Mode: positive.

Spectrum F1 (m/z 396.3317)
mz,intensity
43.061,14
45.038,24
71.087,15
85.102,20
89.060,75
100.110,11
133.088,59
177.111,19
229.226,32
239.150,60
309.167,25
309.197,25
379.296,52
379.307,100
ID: Mass differences fit NH3 to 379.307. Fragments with one fitting formula: 89.060 C4H9O2+, 85.102 C6H13+, 71.087 C5H11+. Retention time: 7.3 min.

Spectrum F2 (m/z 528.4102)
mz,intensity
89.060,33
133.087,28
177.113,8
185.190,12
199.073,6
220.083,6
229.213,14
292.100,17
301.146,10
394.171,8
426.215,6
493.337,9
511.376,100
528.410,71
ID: C26H58NO9+; most likely C26H54O9 as [M+NH4]+. No structure assigned. Retention time: 7.2 min.

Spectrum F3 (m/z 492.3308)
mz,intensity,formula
105.070,36,C8H9+
107.049,43,C7H7O+
133.065,56,C9H9O+
145.064,27,C10H9O+
159.081,22,C11H11O+
163.075,79,C10H11O2+
189.091,23,C12H13O2+
195.036,65,
232.097,22,C13H14NO3+
258.113,79,C15H16NO3+
276.122,33,C15H18NO4+
456.306,67,
474.321,56,C28H44NO5+ (H2O lost)
492.332,100,C28H46NO6+ precursor
ID: Ion formula probably C28H46NO6+. Estimated probability 0.64. Retention time: 7.1 min.

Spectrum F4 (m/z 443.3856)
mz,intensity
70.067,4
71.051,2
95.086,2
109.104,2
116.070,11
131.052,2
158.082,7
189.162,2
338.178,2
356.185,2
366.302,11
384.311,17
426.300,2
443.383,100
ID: Formula candidates: C25H51N2O4+, score 0.52. The first would be C25H50N2O4 as [M+H]+. Assuming C25H51N2O4+: fragments: 384.311 C22H42NO4+, 366.302 C22H40NO3+, 189.162 C14H21+, 158.082 C7H12NO3+, 116.070 C5H10NO2+, 95.086 C7H11+. Mass differences fit C3H9N to 384.311. Retention time: 7.2 min.

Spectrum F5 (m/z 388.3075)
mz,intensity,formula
73.049,8,
81.069,18,C6H9+
121.102,11,C9H13+
123.116,19,C9H15+
127.113,8,C8H15O+
135.120,13,
139.112,9,C9H15O+
183.136,20,
251.196,20,
251.236,8,C17H31O+ (C4H11NO4 lost)
279.230,37,C18H31O2+ (C3H11NO3 lost)
353.258,14,
353.272,100,C21H37O4+ (H2O + NH3 lost)
355.070,14,
ID: Tentatively the lipid MG 18:2;O (C21H38O5, [M+NH4]+). A better scan would help confirm this. Estimated probability 0.52. Retention time: 7.2 min.

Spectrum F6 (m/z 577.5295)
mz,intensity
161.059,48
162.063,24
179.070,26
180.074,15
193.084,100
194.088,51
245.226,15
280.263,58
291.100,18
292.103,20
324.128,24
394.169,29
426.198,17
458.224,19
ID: Ion formula probably C36H69N2O3+. Another ion of the same compound would help confirm this. Some main peaks are unassigned, so the spectrum may be mixed. Retention time: 7.1 min.

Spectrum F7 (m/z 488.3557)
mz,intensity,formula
57.073,10,
89.060,21,
121.069,10,
133.086,17,
165.091,17,C10H13O2+
177.116,16,
209.119,19,C12H17O3+
233.187,15,
271.159,8,
277.216,27,
359.205,71,C18H31O7+ (*c1ccc(OCCOCCOCCOCCOCCOCCO)cc1)
359.235,14,
471.330,100,C26H47O7+ (NH3 lost)
488.354,42,C26H50NO7+ precursor
ID: Likely CC(C)(C)CC(C)(C)c1ccc(OCCOCCOCCOCCOCCOCCO)cc1 (C26H46O7, [M+NH4]+). Class: Benzene and substituted derivatives. Estimated probability 0.76. Retention time: 7.2 min.
Possible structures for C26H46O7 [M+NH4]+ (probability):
- 76% CC(C)(C)CC(C)(C)c1ccc(OCCOCCOCCOCCOCCOCCO)cc1
- 24% something else

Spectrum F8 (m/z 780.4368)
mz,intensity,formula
85.065,7,C5H9O+
109.029,4,
127.039,28,C6H7O3+
211.097,79,C11H15O4+
313.166,10,C16H25O6+
331.175,100,C16H27O7+
415.230,8,
745.395,7,C37H61O15+ (H2O + NH3 lost)
780.429,9,
ID: C37H66NO16+; most likely C37H62O16 as [M+NH4]+. No structure assigned. Class: Saccharolipids. Estimated probability 0.99. Retention time: 7.2 min.
Possible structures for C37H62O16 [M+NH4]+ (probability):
- 28% CC(C)CC(=O)OC1C(CO)OC(OC2(CO)OC(CO)C(OC(=O)CC(C)C)C2OC(=O)CC(C)C)C(OC(=O)CC(C)C)C1OC(=O)CC(C)C
- 9% CC(C)CC(=O)OCC1OC(COC(=O)CC(C)C)(OC2OC(CO)C(OC(=O)CC(C)C)C(OC(=O)CC(C)C)C2OC(=O)CC(C)C)C(O)C1O
- 5% CC(C)CC(=O)OCC1OC(CO)(OC2OC(CO)C(OC(=O)CC(C)C)C(O)C2OC(=O)CC(C)C)C(OC(=O)CC(C)C)C1OC(=O)CC(C)C
- 4% CC(C)CC(=O)OCC1OC(OC2(CO)OC(COC(=O)CC(C)C)C(OC(=O)CC(C)C)C2OC(=O)CC(C)C)C(OC(=O)CC(C)C)C(O)C1O
- 54% something else

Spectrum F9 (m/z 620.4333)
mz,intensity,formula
89.060,10,C4H9O2+
121.064,4,C8H9O+
133.086,12,C6H13O3+
177.112,7,C8H17O4+
233.190,10,C16H25O+
277.216,17,C18H29O2+
296.262,3,
320.263,4,
321.250,5,
322.262,6,C16H36NO5+
491.292,4,
515.362,4,C28H51O8+ (C4H11NO2 lost)
603.408,40,C32H59O10+ (NH3 lost)
620.436,100,C32H62NO10+ precursor
ID: [M+NH4]+ of C32H58O10; best candidate, uncertain: Igepal CA, CC(C)(C)CC(C)(C)c1ccc(OCCOCCOCCOCCOCCOCCOCCOCCOCCO)cc1. Class: Benzene and substituted derivatives. Estimated probability 0.55. Retention time: 7.1 min.
Possible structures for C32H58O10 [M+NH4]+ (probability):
- 55% Igepal CA, CC(C)(C)CC(C)(C)c1ccc(OCCOCCOCCOCCOCCOCCOCCOCCOCCO)cc1
- 13% CCCCCCCCc1ccc(OCCOCCOCCOCCOCCOCCOCCOCCOCCO)cc1
- 32% something else

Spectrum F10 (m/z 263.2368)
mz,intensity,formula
67.055,63,C5H7+ (C13H24O lost)
79.055,37,C6H7+ (C12H24O lost)
81.070,100,C6H9+ (C12H22O lost)
91.054,48,C7H7+ (C11H24O lost)
93.070,23,C7H9+ (C11H22O lost)
95.086,71,C7H11+ (C11H20O lost)
105.069,22,C8H9+ (C10H22O lost)
109.100,24,C8H13+ (C10H18O lost)
119.085,20,C9H11+ (C9H20O lost)
121.099,16,
123.115,17,C9H15+ (C9H16O lost)
161.130,12,
245.223,25,
263.234,64,C18H31O+ precursor
ID: Ion formula probably C18H31O+. Estimated probability 0.80. Retention time: 7.1 min.

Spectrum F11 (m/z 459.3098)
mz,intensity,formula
81.070,3,
113.024,36,C5H5O3+
133.101,4,C10H13+
145.099,4,
167.072,65,C9H11O3+
173.136,7,
195.104,5,
339.178,4,
423.287,22,C28H39O3+ (2 H2O lost)
441.297,100,C28H41O4+ (H2O lost)
ID: Tentatively C=C1CCC2C(C)(CC(O)C=C(C)C)C(O)CCC2(C)C1Cc1c(OC)oc(C)c(C)c1=O or a related isomer (C28H42O5, [M+H]+). Estimated probability 0.51. Retention time: 7.2 min.
Possible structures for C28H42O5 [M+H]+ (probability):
- 8% C=C1CCC2C(C)(CC(O)C=C(C)C)C(O)CCC2(C)C1Cc1c(OC)oc(C)c(C)c1=O
- 6% candelalide C, C=C1CCC2C3(C)CCC(C(C)(C)O)OC3CCC2(C)C1Cc1c(OC)oc(C)c(C)c1=O
- 86% something else

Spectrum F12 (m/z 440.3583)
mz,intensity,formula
45.036,14,
71.087,11,C5H11+
89.061,59,C4H9O2+
133.085,36,C6H13O3+
177.114,19,C8H17O4+
283.173,69,C12H27O7+ (C10H23N lost)
318.212,12,
334.209,51,
335.204,13,
380.208,27,
381.197,8,
381.225,15,
423.331,100,C22H47O7+ (NH3 lost)
440.362,15,C22H50NO7+ precursor
ID: C22H50NO7+; most likely C22H46O7 as [M+NH4]+. No structure assigned. Class: Organooxygen compounds. Estimated probability 0.70. Retention time: 7.2 min.
Possible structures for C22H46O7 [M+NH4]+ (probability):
- 38% CCCCCCCCCCOCCOCCOCCOCCOCCOCCO
- 62% something else

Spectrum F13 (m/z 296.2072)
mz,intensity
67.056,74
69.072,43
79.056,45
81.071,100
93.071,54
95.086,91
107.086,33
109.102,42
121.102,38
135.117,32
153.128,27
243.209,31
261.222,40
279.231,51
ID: Formula candidates: C13H30NO6+, score 0.29. Fragments with one fitting formula: 121.102 C9H13+, 109.102 C8H13+, 107.086 C8H11+, 95.086 C7H11+, 93.071 C7H9+, 81.071 C6H9+, 67.056 C5H7+. Retention time: 7.2 min.

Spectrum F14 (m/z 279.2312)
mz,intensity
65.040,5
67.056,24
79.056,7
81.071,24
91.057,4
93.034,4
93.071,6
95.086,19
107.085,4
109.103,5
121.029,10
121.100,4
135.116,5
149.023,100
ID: Ion formula probably C18H31O2+. Some main peaks are unassigned, so the spectrum may be mixed. Retention time: 7.2 min.

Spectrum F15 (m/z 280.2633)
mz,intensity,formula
55.057,44,
67.056,65,
69.072,58,
79.056,37,C6H7+
81.071,100,C6H9+ (C12H25NO lost)
83.087,42,C6H11+ (C12H23NO lost)
91.055,37,C7H7+ (C11H27NO lost)
93.071,36,C7H9+ (C11H25NO lost)
95.087,94,C7H11+ (C11H23NO lost)
105.071,30,C8H9+ (C10H25NO lost)
109.102,53,C8H13+ (C10H21NO lost)
133.101,31,C10H13+ (C8H21NO lost)
245.227,41,C18H29+ (H2O + NH3 lost)
263.237,39,C18H31O+ (NH3 lost)
ID: Composition C18H34NO+; not identified further. Class: Fatty Acyls. Estimated probability 1.00. Retention time: 7.1 min.

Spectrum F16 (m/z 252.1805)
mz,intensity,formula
45.037,33,
57.070,3,
73.029,100,C3H5O2+ (C8H21NO3 lost)
89.059,58,C4H9O2+ (C7H17NO3 lost)
101.062,27,
ID: Tentatively 2-[2-(2-butoxyethoxy)ethoxy]ethyl formate, CCCCOCCOCCOCCOC=O or a related isomer (C11H22O5, [M+NH4]+). Class: Carboxylic acids and derivatives. Estimated probability 0.52. Retention time: 7.2 min.
Possible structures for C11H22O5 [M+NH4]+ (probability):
- 41% 2-[2-(2-butoxyethoxy)ethoxy]ethyl formate, CCCCOCCOCCOCCOC=O
- 59% something else

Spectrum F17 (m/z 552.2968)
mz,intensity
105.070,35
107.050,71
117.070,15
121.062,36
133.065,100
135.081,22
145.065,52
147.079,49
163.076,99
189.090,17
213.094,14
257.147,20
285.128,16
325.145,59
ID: Fragments with one fitting formula: 117.070 C9H9+. Retention time: 7.3 min.

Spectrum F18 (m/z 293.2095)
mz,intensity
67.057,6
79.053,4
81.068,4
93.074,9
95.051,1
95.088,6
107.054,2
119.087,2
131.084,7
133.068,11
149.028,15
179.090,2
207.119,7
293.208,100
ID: Ion formula probably C18H29O3+. A better scan would help confirm this. Retention time: 7.2 min.

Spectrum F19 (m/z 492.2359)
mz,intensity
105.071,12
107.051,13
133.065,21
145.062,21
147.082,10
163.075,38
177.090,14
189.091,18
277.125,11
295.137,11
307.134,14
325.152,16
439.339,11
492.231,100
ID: No confident match or formula. Retention time: 7.2 min.

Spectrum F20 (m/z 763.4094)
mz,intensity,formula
85.070,5,
109.031,4,
127.039,23,C6H7O3+
211.096,87,C11H15O4+
331.178,100,C16H27O7+
ID: Ion formula probably C37H63O16+. Class: Saccharolipids. Estimated probability 0.83. Retention time: 7.2 min.

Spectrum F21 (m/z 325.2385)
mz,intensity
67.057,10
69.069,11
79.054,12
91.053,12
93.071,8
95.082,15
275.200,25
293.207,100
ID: Composition C19H33O4+; not identified further. A better scan would help confirm this. Some main peaks are unassigned, so the spectrum may be mixed. Retention time: 7.2 min.

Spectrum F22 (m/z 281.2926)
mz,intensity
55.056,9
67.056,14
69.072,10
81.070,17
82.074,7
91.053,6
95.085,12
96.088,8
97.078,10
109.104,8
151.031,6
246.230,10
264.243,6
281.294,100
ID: Formula candidates: C18H37N2+, score 0.13. Fragments with one fitting formula: 81.070 C6H9+, 67.056 C5H7+, 55.056 C4H7+. Retention time: 7.2 min.

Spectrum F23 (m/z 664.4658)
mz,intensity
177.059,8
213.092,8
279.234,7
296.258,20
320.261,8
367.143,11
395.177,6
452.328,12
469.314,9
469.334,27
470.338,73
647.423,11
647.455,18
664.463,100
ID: Ion formula probably C34H66NO11+. A better scan would help confirm this. Retention time: 7.2 min.

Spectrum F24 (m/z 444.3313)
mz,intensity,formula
57.072,8,
89.062,23,
121.064,24,C8H9O+
121.074,8,
133.086,17,
165.090,14,C10H13O2+
177.107,20,
209.122,20,
277.223,17,
315.179,100,C16H27O6+ (C8H19N lost)
427.294,46,
427.306,28,C24H43O6+ (NH3 lost)
427.330,11,
444.326,9,
ID: Ion formula probably C24H46NO6+. Estimated probability 0.61. Retention time: 7.3 min.
Possible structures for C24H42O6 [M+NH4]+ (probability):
- 5% CCCCCC(C)(C)c1ccc(OCCOCCOCCOCCOCCO)cc1
- 5% CCCCC(CCC)OCCOCCOCCOCCOCCOc1ccccc1
- 3% CC(C)(C)CC(C)(C)c1ccc(OCCOCCOCCOCCOCCO)cc1
- 87% something else

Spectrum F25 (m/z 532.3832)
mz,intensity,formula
89.060,22,
121.067,12,
133.086,15,
165.092,19,C10H13O2+
177.111,12,
209.125,8,
233.192,21,C16H25O+ (*CCOc1ccc(C(C)(C)CC(C)(C)C)cc1)
277.218,20,C18H29O2+ (*CCOCCOc1ccc(C(C)(C)CC(C)(C)C)cc1)
303.243,10,
403.231,37,C20H35O8+ (*c1ccc(OCCOCCOCCOCCOCCOCCOCCO)cc1)
514.375,9,C28H52NO7+ (H2O lost)
515.331,13,
515.359,93,C28H51O8+ (NH3 lost)
532.383,100,C28H54NO8+ precursor
ID: Likely CC(C)(C)CC(C)(C)c1ccc(OCCOCCOCCOCCOCCOCCOCCO)cc1 (C28H50O8, [M+NH4]+). Class: Benzene and substituted derivatives. Estimated probability 0.73. Retention time: 7.2 min.
Possible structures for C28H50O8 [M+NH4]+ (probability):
- 73% CC(C)(C)CC(C)(C)c1ccc(OCCOCCOCCOCCOCCOCCOCCO)cc1
- 4% CCCCCC(C)(C)c1ccc(OCCOCCOCCOCCOCCOCCOCCO)cc1
- 23% something else

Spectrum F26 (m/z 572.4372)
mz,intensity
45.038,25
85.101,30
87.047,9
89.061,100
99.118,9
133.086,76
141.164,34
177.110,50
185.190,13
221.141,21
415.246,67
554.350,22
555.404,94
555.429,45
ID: Composition C28H62NO10+; not identified further. Retention time: 7.2 min.

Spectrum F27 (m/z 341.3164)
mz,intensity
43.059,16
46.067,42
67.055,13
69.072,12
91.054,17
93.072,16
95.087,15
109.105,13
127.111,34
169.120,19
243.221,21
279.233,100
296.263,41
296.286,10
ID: Ion formula probably C20H41N2O2+. A better scan would help confirm this. Some main peaks are unassigned, so the spectrum may be mixed. Retention time: 7.3 min.

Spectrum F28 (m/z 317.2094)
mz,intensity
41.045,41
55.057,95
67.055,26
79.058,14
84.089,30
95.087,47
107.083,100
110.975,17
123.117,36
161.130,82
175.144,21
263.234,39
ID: Fragments with one fitting formula: 95.087 C7H11+, 67.055 C5H7+. Retention time: 7.3 min.

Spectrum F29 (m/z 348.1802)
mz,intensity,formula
57.034,4,C3H5O+
77.043,7,
79.058,12,
91.057,5,
93.069,10,C7H9+
105.072,38,
107.049,36,C7H7O+
131.044,16,
133.064,100,C9H9O+
145.063,16,
163.078,24,
181.088,10,C10H13O3+ (C9H13NO2 lost)
207.099,8,
ID: C19H26NO5+; most likely C19H22O5 as [M+NH4]+. No structure assigned. A better scan would help confirm this. Estimated probability 0.82. Retention time: 7.2 min.

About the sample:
Source given for the study: unidentified soil organisms
Mass spectrometer: TripleTOF 5600
Material: soil
Method: positive mode, TripleTOF 5600
Study: Nitrogen deposition soil samples
Keywords: untargeted soil metabolomics
